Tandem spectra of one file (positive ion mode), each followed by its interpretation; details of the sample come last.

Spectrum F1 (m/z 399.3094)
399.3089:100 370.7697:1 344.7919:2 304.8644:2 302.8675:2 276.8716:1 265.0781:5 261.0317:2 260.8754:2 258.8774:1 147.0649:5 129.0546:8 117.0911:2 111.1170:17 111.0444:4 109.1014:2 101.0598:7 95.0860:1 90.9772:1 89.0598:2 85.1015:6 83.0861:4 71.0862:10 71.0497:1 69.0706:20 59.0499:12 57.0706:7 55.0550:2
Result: Small ions: 129.0546 C6H9O3+, 117.0911 C6H13O2+, 111.1170 C8H15+, 111.0444 C6H7O2+, 109.1014 C8H13+, 101.0598 C5H9O2+, 95.0860 C7H11+, 89.0598 C4H9O2+, 85.1015 C6H13+, 83.0861 C6H11+, 71.0862 C5H11+, 71.0497 C4H7O+, 69.0706 C5H9+. Retention 1588 s.

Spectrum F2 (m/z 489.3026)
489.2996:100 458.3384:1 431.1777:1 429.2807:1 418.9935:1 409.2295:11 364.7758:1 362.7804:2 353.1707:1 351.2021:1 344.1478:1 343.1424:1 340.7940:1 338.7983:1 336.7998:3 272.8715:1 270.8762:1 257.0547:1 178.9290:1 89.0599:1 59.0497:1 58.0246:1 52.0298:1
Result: Small ions: 89.0599 C4H9O2+, 59.0497 C3H7O+. Retention 1589 s.

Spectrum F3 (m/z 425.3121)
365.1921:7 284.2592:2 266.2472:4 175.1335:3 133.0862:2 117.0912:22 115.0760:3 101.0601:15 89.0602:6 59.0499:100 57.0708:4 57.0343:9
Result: Likely PPG (7), CC(O)COC(C)COC(C)COC(C)COC(C)COC(C)COC(C)CO (C21H44O8, [M+H]+). Class: Organooxygen compounds. Retention 1588 s.
Candidates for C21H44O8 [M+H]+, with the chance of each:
  PPG (7), CC(O)COC(C)COC(C)COC(C)COC(C)COC(C)COC(C)CO (0.72)
  other (0.28)
Assigned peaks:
  57.0343 C3H5O+
  59.0499 C3H7O+
  89.0602 C4H9O2+
  101.0601 C5H9O2+
  117.0912 C6H13O2+

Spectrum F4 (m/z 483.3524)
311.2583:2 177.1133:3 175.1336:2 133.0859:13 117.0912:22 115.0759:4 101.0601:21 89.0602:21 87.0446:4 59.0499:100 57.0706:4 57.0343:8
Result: Likely PPG (8), CC(O)COC(C)COC(C)COC(C)COC(C)COC(C)COC(C)COC(C)CO or a close isomer (C24H50O9, [M+H]+). Class: Organooxygen compounds. Retention 1584 s.
Candidates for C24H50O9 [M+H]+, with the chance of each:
  PPG (8), CC(O)COC(C)COC(C)COC(C)COC(C)COC(C)COC(C)COC(C)CO (0.25)
  CC(O)COC(C)COC(C)COC(C)COCC(C)OCC(C)OCC(C)OCC(C)O (0.12)
  other (0.63)
Assigned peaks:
  57.0343 C3H5O+
  57.0706 C4H9+
  59.0499 C3H7O+
  89.0602 C4H9O2+
  101.0601 C5H9O2+
  117.0912 C6H13O2+
  133.0859 C6H13O3+

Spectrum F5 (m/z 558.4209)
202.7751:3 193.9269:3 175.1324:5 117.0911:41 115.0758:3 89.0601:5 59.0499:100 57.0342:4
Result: Tentatively PPG (9), CC(O)COC(C)COC(C)COC(C)COC(C)COC(C)COC(C)COC(C)COC(C)CO (C27H56O10, [M+NH4]+). Class: Organooxygen compounds. Retention 1585 s.
Candidates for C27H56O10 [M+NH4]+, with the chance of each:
  PPG (9), CC(O)COC(C)COC(C)COC(C)COC(C)COC(C)COC(C)COC(C)COC(C)CO (0.59)
  other (0.41)
Assigned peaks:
  59.0499 C3H7O+
  89.0601 C4H9O2+
  117.0911 C6H13O2+
  175.1324 C9H19O3+

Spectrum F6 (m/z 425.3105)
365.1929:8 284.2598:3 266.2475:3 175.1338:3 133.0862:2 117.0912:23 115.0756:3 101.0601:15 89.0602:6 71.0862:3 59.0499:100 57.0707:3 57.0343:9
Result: Likely PPG (7), CC(O)COC(C)COC(C)COC(C)COC(C)COC(C)COC(C)CO (C21H44O8, [M+H]+). Class: Organooxygen compounds. Retention 1582 s.
Candidates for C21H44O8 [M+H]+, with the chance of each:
  PPG (7), CC(O)COC(C)COC(C)COC(C)COC(C)COC(C)COC(C)CO (0.72)
  other (0.28)
Assigned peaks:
  57.0343 C3H5O+
  59.0499 C3H7O+
  89.0602 C4H9O2+
  101.0601 C5H9O2+
  117.0912 C6H13O2+

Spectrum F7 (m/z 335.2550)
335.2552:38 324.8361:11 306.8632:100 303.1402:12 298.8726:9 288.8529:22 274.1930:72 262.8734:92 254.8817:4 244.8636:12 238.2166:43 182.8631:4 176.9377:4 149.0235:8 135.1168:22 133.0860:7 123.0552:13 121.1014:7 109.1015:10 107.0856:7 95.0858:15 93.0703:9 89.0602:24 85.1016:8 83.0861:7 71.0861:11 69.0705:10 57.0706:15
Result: Small ions: 135.1168 C10H15+, 133.0860 C6H13O3+, 123.0552 C6H7N2O+, 121.1014 C9H13+, 109.1015 C8H13+, 107.0856 C8H11+, 95.0858 C7H11+, 93.0703 C7H9+, 89.0602 C4H9O2+, 85.1016 C6H13+, 83.0861 C6H11+, 71.0861 C5H11+, 69.0705 C5H9+. Commonly read as 89.0602 (polyethylene glycol unit), though other structures fit. Retention 1581 s.

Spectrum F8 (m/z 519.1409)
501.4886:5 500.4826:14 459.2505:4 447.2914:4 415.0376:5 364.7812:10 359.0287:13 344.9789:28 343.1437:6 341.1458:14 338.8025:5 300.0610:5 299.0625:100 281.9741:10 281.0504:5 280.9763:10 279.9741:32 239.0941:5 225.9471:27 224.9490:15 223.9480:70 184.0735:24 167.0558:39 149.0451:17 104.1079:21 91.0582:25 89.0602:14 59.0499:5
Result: Likely siloxane background ion. This scan alone may not settle the call. Retention 1588 s.

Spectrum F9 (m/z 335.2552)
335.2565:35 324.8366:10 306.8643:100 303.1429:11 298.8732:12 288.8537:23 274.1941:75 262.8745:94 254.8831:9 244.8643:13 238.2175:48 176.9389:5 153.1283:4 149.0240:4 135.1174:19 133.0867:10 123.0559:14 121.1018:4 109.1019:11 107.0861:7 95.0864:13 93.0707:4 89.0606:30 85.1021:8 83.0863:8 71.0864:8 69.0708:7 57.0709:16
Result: Small ions: 135.1174 C10H15+, 133.0867 C6H13O3+, 123.0559 C6H7N2O+, 109.1019 C8H13+, 107.0861 C8H11+, 83.0863 C6H11+. Retention 1587 s.

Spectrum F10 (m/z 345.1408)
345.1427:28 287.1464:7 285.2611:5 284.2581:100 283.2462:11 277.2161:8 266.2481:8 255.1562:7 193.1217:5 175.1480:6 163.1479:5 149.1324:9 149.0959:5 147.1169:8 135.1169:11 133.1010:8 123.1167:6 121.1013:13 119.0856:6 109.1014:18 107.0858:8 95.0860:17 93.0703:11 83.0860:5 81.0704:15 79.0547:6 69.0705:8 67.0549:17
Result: Small ions: 149.1324 C11H17+, 147.1169 C11H15+, 135.1169 C10H15+, 123.1167 C9H15+, 121.1013 C9H13+, 119.0856 C9H11+, 109.1014 C8H13+, 107.0858 C8H11+, 95.0860 C7H11+, 93.0703 C7H9+, 83.0860 C6H11+, 81.0704 C6H9+, 79.0547 C6H7+, 69.0705 C5H9+, 67.0549 C5H7+. Retention 1580 s.

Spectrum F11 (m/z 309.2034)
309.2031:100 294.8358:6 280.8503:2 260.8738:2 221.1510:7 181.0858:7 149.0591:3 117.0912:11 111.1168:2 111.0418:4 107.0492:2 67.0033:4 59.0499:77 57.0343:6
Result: Tentatively 2,2,4-Trimethyl-1,3-pentadienol diisobutyrate, CC(C)C(=O)OCC(C)(C)C(OC(=O)C(C)C)C(C)C (C16H30O4, [M+Na]+). Retention 1585 s.
Candidates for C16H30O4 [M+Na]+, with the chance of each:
  2,2,4-Trimethyl-1,3-pentadienol diisobutyrate, CC(C)C(=O)OCC(C)(C)C(OC(=O)C(C)C)C(C)C (0.52)
  other (0.48)
Assigned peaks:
  57.0343 C3H5O+
  59.0499 C3H7O+
  67.0033 H3O4+
  111.0418 C4H8NaO2+ (C12H22O2 lost)
  117.0912 C6H13O2+ (C10H17NaO2 lost)
  221.1510 C12H22NaO2+ (C4H8O2 lost)
  309.2031 C16H30NaO4+ precursor

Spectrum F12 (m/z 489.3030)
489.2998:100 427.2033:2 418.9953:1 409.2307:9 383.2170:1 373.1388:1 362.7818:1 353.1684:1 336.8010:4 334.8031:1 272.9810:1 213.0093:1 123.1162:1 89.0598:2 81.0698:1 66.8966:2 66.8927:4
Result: Small ions: 89.0598 C4H9O2+, 81.0698 C6H9+. Commonly read as 89.0598 (polyethylene glycol unit), though other structures fit. Retention 1583 s.

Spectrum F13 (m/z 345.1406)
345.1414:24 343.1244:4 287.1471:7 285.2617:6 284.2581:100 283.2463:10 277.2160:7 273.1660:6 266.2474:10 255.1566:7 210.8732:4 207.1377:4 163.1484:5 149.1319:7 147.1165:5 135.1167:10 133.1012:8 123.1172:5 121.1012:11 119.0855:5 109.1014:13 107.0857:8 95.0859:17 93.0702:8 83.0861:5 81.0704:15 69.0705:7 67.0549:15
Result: Small ions: 163.1484 C12H19+, 135.1167 C10H15+, 133.1012 C10H13+, 123.1172 C9H15+, 121.1012 C9H13+, 119.0855 C9H11+, 109.1014 C8H13+, 107.0857 C8H11+, 95.0859 C7H11+, 93.0702 C7H9+, 81.0704 C6H9+, 69.0705 C5H9+, 67.0549 C5H7+. Retention 1586 s.

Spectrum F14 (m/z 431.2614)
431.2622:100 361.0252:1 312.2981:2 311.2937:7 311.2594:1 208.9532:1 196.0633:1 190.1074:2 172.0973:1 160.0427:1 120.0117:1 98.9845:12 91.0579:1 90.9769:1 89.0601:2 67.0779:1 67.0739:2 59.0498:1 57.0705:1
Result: Ion formula C20H40NaO8+; adduct and structure open. Another ion of the same compound would help confirm this. Retention 1583 s.

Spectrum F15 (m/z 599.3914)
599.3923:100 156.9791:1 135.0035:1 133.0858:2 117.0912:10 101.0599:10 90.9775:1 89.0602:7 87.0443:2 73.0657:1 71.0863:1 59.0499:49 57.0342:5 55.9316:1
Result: Small ions: 117.0912 C6H13O2+, 101.0599 C5H9O2+, 89.0602 C4H9O2+, 57.0342 C3H5O+. Retention 1585 s.

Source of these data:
Organism: Bathymodiolus brooksi
Mass spectrometer: Q Exactive
Preparation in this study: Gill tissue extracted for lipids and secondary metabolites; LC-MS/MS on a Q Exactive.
Material: gill tissue
Title: Bathymodiolus comp
Keywords: metabolomics
